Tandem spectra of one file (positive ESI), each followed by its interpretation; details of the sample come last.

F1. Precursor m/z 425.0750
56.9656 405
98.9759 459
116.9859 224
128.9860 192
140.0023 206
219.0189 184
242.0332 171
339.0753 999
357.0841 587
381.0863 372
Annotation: Losses from the precursor: CO2 to 381.0863, C3H2O3 to 339.0753. CE 27.5.

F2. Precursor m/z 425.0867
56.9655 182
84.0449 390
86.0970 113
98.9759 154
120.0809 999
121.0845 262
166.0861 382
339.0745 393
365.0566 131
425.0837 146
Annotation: By mass alone: 120.0809 C8H10N+, 86.0970 C5H12N+, 84.0449 C4H6NO+. Commonly read as 120.0809 (phenylalanine immonium), 84.0449 (glutamate or glutamine fragment), though other structures fit. CE 27.5.

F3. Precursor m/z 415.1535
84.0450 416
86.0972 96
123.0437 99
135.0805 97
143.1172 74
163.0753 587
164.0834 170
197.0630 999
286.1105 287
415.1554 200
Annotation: Losses from the precursor: C5H7NO3 to 286.1105. By mass alone: 135.0805 C9H11O+, 84.0450 C4H6NO+. Commonly read as 84.0450 (glutamate or glutamine fragment), though other structures fit. Formula candidates: C18H27N2O7S+, score 0.20. CE 27.5.

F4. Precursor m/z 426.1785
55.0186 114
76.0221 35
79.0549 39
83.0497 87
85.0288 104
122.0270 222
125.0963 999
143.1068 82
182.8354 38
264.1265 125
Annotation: Losses from the precursor: C6H10O5 to 264.1265. By mass alone: 143.1068 C8H15O2+, 125.0963 C8H13O+, 85.0288 C4H5O2+, 83.0497 C5H7O+. Formula candidates: C17H32NO9S+, score 0.14. CE 27.5.

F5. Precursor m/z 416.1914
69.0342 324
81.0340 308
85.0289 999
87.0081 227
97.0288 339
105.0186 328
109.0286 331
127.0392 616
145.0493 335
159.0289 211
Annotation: [M+NH4]+ of C19H26O9; a weak lead is Cc1ccc(C(C)C)cc1OC1OC(COC(=O)CC(=O)O)C(O)C(O)C1O or something close to it. CE 27.5.
Fragment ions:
- 69.0342: C4H5O+
- 81.0340: C5H5O+
- 85.0289: C4H5O2+
- 87.0081: C3H3O3+
- 97.0288: C5H5O2+
- 105.0186: C3H5O4+
- 109.0286: C6H5O2+
- 127.0392: C6H7O3+
- 145.0493: C6H9O4+
- 159.0289: C6H7O5+
Candidates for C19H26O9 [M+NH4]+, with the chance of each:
- Cc1ccc(C(C)C)cc1OC1OC(COC(=O)CC(=O)O)C(O)C(O)C1O (0.26)
- Cc1ccc(C(C)C)c(OC2OC(COC(=O)CC(=O)O)C(O)C(O)C2O)c1 (in silico) (0.03)
- none of these (0.71)

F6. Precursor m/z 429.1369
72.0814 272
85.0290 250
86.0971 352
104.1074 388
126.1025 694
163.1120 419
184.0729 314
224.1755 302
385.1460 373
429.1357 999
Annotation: By mass alone: 163.1120 C11H15O+, 126.1025 C6H12N3+, 104.1074 C5H14NO+, 86.0971 C5H12N+, 85.0290 C4H5O2+, 72.0814 C4H10N+. Commonly read as 104.1074 (choline), though other structures fit. CE 27.5.

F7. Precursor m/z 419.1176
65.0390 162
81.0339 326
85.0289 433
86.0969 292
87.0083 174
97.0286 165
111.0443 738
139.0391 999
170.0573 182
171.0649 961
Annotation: By mass alone: 139.0391 C7H7O3+, 111.0443 C6H7O2+, 97.0286 C5H5O2+, 87.0083 C3H3O3+, 86.0969 C5H12N+, 85.0289 C4H5O2+, 81.0339 C5H5O+, 65.0390 C5H5+. Commonly read as 86.0969 (leucine or isoleucine immonium), though other structures fit. CE 27.5.

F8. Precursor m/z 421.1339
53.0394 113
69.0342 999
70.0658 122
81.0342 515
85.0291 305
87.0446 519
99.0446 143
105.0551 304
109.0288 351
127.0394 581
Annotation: By mass alone: 127.0394 C6H7O3+, 109.0288 C6H5O2+, 105.0551 C4H9O3+, 99.0446 C5H7O2+, 87.0446 C4H7O2+, 85.0291 C4H5O2+, 81.0342 C5H5O+. CE 27.5.

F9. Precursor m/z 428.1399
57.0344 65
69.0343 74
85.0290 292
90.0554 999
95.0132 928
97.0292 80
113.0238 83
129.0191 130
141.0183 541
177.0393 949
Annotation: Tentative composition C15H26NO13+. CE 27.5.
Fragment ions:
- 57.0344: C3H5O+
- 69.0343: C4H5O+
- 85.0290: C4H5O2+
- 90.0554: C3H8NO2+
- 95.0132: C5H3O2+
- 97.0292: C5H5O2+
- 113.0238: C5H5O3+
- 129.0191: C5H5O4+
- 141.0183: C6H5O4+
- 177.0393: C6H9O6+

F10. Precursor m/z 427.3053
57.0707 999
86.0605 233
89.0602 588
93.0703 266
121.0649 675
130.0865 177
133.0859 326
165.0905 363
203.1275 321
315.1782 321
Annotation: Tentatively CC(C)(C)CC(C)(C)c1ccc(OCCOCCOCCOCCOCCO)cc1 (C24H42O6, [M+H]+). Class: Benzene and substituted derivatives. CE 27.5.
Fragment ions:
- 57.0707: C4H9+
- 93.0703: C7H9+
- 121.0649: C8H9O+
- 165.0905: C10H13O2+
- 203.1275: C10H19O4+
Candidates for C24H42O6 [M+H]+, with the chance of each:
- CC(C)(C)CC(C)(C)c1ccc(OCCOCCOCCOCCOCCO)cc1 (0.64)
- none of these (0.36)

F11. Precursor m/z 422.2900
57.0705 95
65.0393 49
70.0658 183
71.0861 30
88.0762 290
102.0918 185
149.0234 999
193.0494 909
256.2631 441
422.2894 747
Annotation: Likely formula C24H39NO5 ([M+H]+, ion C24H40NO5+). Class: Benzene and substituted derivatives. CE 27.5.
Fragment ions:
- 57.0705: C4H9+
- 65.0393: C5H5+
- 70.0658: C4H8N+
- 88.0762: C4H10NO+
- 102.0918: C5H12NO+
- 149.0234: C8H5O3+
- 193.0494: C10H9O4+
- 256.2631: C16H34NO+
- 422.2894: C24H40NO5+ (precursor)
Candidates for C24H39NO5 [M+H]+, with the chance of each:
- CCCCCCCCCCCCN(CCO)CCOC(=O)c1ccc(C(=O)O)cc1 (in silico) (0.15)
- none of these (0.85)

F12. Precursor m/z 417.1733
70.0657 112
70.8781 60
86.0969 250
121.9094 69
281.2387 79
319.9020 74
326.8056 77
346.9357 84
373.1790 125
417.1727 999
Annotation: By mass alone: 86.0969 C5H12N+, 70.0657 C4H8N+. Commonly read as 86.0969 (leucine or isoleucine immonium), 70.0657 (proline immonium), though other structures fit. CE 27.5.

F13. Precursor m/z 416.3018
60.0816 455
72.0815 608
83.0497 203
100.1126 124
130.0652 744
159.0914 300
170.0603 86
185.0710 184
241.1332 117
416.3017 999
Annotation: By mass alone: 130.0652 C9H8N+, 100.1126 C6H14N+, 83.0497 C5H7O+. Commonly read as 130.0652 (indole methylene), though other structures fit. CE 27.5.

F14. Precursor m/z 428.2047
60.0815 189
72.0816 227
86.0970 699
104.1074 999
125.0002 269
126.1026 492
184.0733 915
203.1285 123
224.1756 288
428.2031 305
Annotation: Probably LPC 9:1;O2, C17H34NO9P, as [M+H]+. CE 27.5.
Fragment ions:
- 60.0815: C3H10N+
- 72.0816: C4H10N+
- 86.0970: C5H12N+
- 104.1074: C5H14NO+
- 125.0002: C2H6O4P+
- 184.0733: C5H15NO4P+
- 203.1285: C10H19O4+
- 428.2031: C17H35NO9P+ (precursor)

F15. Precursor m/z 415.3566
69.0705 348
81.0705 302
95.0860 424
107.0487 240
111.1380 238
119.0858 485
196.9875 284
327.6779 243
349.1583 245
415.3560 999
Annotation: Tentative composition C28H47O2+. CE 27.5.
Fragment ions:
- 69.0705: C5H9+
- 81.0705: C6H9+
- 95.0860: C7H11+
- 107.0487: C7H7O+
- 119.0858: C9H11+
- 415.3560: C28H47O2+ (precursor)
Candidates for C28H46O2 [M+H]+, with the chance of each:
- zymosterol intermediate 1a, CC(C)=CCCC(C)C1CCC2C3=C(CCC21C)C1(C)CCC(O)C(CO)C1CC3 (0.25)
- 4alpha-formyl-5alpha-cholest-8-en-3beta-ol, CC(C)CCCC(C)C1CCC2C3=C(CCC21C)C1(C)CCC(O)C(C=O)C1CC3 (0.14)
- CC(C)CCCC(C)C1CCC2C3=C(CCC21C)C1(C)CCC(O)CC1(C=O)CC3 (0.09)
- none of these (0.52)

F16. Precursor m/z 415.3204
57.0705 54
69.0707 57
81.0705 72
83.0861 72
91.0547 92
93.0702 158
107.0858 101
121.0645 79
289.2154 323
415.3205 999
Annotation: Composition C27H43O3+; not identified further. Class: Prenol lipids. CE 27.5.
Fragment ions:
- 57.0705: C4H9+
- 69.0707: C5H9+
- 81.0705: C6H9+
- 83.0861: C6H11+
- 91.0547: C7H7+
- 93.0702: C7H9+
- 107.0858: C8H11+
- 121.0645: C8H9O+
- 415.3205: C27H43O3+ (precursor)

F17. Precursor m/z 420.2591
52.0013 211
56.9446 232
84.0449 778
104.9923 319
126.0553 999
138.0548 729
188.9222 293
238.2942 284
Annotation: Tentative composition C20H38NO8+. CE 27.5.
Fragment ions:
- 84.0449: C4H6NO+
- 126.0553: C6H8NO2+
- 138.0548: C7H8NO2+

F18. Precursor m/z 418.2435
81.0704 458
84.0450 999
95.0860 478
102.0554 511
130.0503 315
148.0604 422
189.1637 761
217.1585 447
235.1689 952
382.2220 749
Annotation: Likely formula C20H35NO8 ([M+H]+, ion C20H36NO8+). Class: Carboxylic acids and derivatives. CE 27.5.
Fragment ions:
- 81.0704: C6H9+
- 84.0450: C4H6NO+
- 95.0860: C7H11+
- 102.0554: C4H8NO2+
- 130.0503: C5H8NO3+
- 148.0604: C5H10NO4+
- 189.1637: C14H21+
- 217.1585: C15H21O+
- 235.1689: C15H23O2+
- 382.2220: C20H32NO6+ loss of 2 H2O

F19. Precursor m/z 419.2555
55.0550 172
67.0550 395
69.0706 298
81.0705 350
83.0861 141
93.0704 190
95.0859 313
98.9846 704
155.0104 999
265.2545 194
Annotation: Composition C21H40O6P+; not identified further. Class: Glycerophospholipids. CE 27.5.
Fragment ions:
- 55.0550: C4H7+
- 67.0550: C5H7+
- 69.0706: C5H9+
- 81.0705: C6H9+
- 83.0861: C6H11+
- 93.0704: C7H9+
- 95.0859: C7H11+
- 98.9846: H4O4P+
- 155.0104: C3H8O5P+

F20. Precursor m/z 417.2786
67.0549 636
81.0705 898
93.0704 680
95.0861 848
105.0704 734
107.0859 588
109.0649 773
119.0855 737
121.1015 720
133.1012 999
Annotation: Tentative composition C29H37O2+. CE 27.5.
Fragment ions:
- 67.0549: C5H7+
- 81.0705: C6H9+
- 93.0704: C7H9+
- 95.0861: C7H11+
- 105.0704: C8H9+
- 107.0859: C8H11+
- 109.0649: C7H9O+
- 119.0855: C9H11+
- 121.1015: C9H13+
- 133.1012: C10H13+

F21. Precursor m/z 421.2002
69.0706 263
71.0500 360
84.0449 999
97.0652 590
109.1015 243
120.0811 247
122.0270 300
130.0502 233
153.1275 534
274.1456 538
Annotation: By mass alone: 153.1275 C10H17O+, 130.0502 C5H8NO3+, 120.0811 C8H10N+, 109.1015 C8H13+, 97.0652 C6H9O+, 84.0449 C4H6NO+, 69.0706 C5H9+. Commonly read as 120.0811 (phenylalanine immonium), 84.0449 (glutamate or glutamine fragment), though other structures fit. CE 27.5.

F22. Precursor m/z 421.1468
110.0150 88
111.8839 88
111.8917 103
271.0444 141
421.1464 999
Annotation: Tentative composition C19H26NaO9+. CE 27.5.

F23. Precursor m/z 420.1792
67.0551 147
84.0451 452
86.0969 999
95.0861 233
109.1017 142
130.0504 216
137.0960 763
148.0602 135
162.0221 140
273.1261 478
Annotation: Tentative composition C17H30N3O7S+. CE 27.5.
Fragment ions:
- 67.0551: C5H7+
- 84.0451: C4H6NO+
- 86.0969: C5H12N+
- 95.0861: C7H11+
- 109.1017: C8H13+
- 130.0504: C5H8NO3+
- 137.0960: C9H13O+
- 148.0602: C5H10NO4+
- 162.0221: C5H8NO3S+
Candidates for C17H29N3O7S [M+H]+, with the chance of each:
- CSCCC(NC=O)C(=O)NC(CC(C)C)C(=O)NC(CCC(=O)O)C(=O)O (0.43)
- none of these (0.57)

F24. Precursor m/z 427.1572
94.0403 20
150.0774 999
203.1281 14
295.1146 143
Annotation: Tentatively CC(O)C(NC(=O)N(C)c1ncnc2c1ncn2C1OC(CO)C(O)C1O)C(=O)O (C16H22N6O8, [M+H]+). Class: Purine nucleosides. CE 27.5.
Fragment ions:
- 150.0774: C6H8N5+
Candidates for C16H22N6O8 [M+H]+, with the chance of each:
- CC(O)C(NC(=O)N(C)c1ncnc2c1ncn2C1OC(CO)C(O)C1O)C(=O)O (0.51)
- none of these (0.49)

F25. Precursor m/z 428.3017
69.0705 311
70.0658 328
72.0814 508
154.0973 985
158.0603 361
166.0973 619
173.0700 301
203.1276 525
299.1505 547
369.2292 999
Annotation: Losses from the precursor: C3H9N to 369.2292. By mass alone: 166.0973 C8H12N3O+, 154.0973 C7H12N3O+, 72.0814 C4H10N+, 70.0658 C4H8N+, 69.0705 C5H9+. Commonly read as 70.0658 (proline immonium), though other structures fit. Formula candidates: C24H38N5O2+, score 0.28. CE 27.5.

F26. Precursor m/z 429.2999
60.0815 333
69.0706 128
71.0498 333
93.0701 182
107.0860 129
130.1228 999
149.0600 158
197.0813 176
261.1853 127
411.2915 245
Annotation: Tentative composition C27H41O4+. CE 27.5.
Fragment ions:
- 69.0706: C5H9+
- 71.0498: C4H7O+
- 93.0701: C7H9+
- 107.0860: C8H11+
- 149.0600: C9H9O2+
- 197.0813: C10H13O4+
- 261.1853: C17H25O2+
- 411.2915: C27H39O3+ loss of H2O

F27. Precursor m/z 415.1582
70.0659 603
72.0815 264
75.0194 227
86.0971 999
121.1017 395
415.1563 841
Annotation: By mass alone: 121.1017 C9H13+, 86.0971 C5H12N+. Commonly read as 86.0971 (leucine or isoleucine immonium), though other structures fit. CE 27.5.

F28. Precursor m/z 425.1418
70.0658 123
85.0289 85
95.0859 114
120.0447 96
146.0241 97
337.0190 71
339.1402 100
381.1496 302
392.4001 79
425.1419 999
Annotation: By mass alone: 95.0859 C7H11+, 85.0289 C4H5O2+, 70.0658 C4H8N+. Commonly read as 70.0658 (proline immonium), though other structures fit. CE 27.5.

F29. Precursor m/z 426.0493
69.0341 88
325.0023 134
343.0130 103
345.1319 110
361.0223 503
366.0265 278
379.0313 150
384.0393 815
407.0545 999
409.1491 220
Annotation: Losses from the precursor: C2H2O to 384.0393. By mass alone: 69.0341 C4H5O+. CE 27.5.

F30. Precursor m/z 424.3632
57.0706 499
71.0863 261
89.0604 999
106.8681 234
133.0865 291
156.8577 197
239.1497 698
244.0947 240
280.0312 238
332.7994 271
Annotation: Likely Laureth-5, CCCCCCCCCCCCOCCOCCOCCOCCOCCO or a close isomer (C22H46O6, [M+NH4]+). Class: Organooxygen compounds. CE 27.5.
Fragment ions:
- 57.0706: C4H9+
- 71.0863: C5H11+
- 239.1497: C10H23O6+
Candidates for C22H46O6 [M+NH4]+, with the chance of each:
- Laureth-5, CCCCCCCCCCCCOCCOCCOCCOCCOCCO (0.78)
- none of these (0.22)

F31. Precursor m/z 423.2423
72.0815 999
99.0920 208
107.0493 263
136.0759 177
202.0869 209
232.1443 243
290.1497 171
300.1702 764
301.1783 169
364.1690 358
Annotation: Losses from the precursor: C3H9N to 364.1690. By mass alone: 136.0759 C8H10NO+, 107.0493 C7H7O+, 99.0920 C5H11N2+, 72.0815 C4H10N+. Commonly read as 136.0759 (tyrosine immonium), though other structures fit. CE 27.5.

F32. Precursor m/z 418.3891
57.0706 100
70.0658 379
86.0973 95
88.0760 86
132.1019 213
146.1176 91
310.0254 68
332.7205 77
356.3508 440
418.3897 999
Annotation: Tentative composition C24H52NO4+. CE 27.5.
Fragment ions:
- 57.0706: C4H9+
- 70.0658: C4H8N+
- 86.0973: C5H12N+
- 88.0760: C4H10NO+
- 132.1019: C6H14NO2+
- 146.1176: C7H16NO2+
- 418.3897: C24H52NO4+ (precursor)

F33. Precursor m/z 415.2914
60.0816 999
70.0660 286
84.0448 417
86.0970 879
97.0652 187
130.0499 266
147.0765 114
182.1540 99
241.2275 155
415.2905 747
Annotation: By mass alone: 147.0765 C5H11N2O3+, 130.0499 C5H8NO3+, 97.0652 C6H9O+, 86.0970 C5H12N+, 84.0448 C4H6NO+. Commonly read as 86.0970 (leucine or isoleucine immonium), 84.0448 (glutamate or glutamine fragment), though other structures fit. CE 27.5.

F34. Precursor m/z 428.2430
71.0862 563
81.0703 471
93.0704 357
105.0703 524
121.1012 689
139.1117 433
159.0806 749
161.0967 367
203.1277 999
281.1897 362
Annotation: Tentative composition C25H34NO5+. CE 27.5.
Fragment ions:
- 71.0862: C5H11+
- 81.0703: C6H9+
- 93.0704: C7H9+
- 105.0703: C8H9+
- 121.1012: C9H13+
- 139.1117: C9H15O+
- 159.0806: C11H11O+
- 161.0967: C11H13O+
- 203.1277: C10H19O4+
- 281.1897: C20H25O+

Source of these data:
Source given for the study: Physcomitrium patens
Acquired on: Q Exactive
Study: Reference metabolome of Physcomitrium patens, several tissues, redundant spectra removed
